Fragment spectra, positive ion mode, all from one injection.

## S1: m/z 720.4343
65.009 49
86.097 102 C5H12N+
100.076 999 C5H10NO+
233.165 47 C14H21N2O+
261.160 488 C15H21N2O2+
269.064 46
289.154 290 C16H21N2O3+
337.254 46 C24H33O+
363.820 54
402.237 165 C19H34N2O7+•
ID: [M+H]+ of C40H57N5O7; probably Carfilzomib, CC(C)CC(NC(=O)C(CCc1ccccc1)NC(=O)CN1CCOCC1)C(=O)NC(Cc1ccccc1)C(=O)NC(CC(C)C)C(=O)C1(C)CO1 or a near isomer. It comes off at 8.1 min.
Candidates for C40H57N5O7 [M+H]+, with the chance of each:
  Carfilzomib, CC(C)CC(NC(=O)C(CCc1ccccc1)NC(=O)CN1CCOCC1)C(=O)NC(Cc1ccccc1)C(=O)NC(CC(C)C)C(=O)C1(C)CO1: 80%
  other: 20%

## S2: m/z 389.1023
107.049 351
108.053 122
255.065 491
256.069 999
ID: Ion formula probably C23H17O6+. This scan alone may not settle the call. Much of the strong signal is not assigned to this ion. It comes off at 8.1 min.

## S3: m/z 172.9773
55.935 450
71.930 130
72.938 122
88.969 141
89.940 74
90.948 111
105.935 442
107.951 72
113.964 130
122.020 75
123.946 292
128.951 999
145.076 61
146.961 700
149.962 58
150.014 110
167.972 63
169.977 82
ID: Likely inorganic or metal-containing ion. It comes off at 8.1 min.

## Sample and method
MS platform: Q Exactive HF
Preparation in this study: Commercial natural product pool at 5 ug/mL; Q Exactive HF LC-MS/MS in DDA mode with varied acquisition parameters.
Method: DDA, monoisotopic selection off
Material: commercial natural products pool
Dose: 5 ug/mL
Dataset: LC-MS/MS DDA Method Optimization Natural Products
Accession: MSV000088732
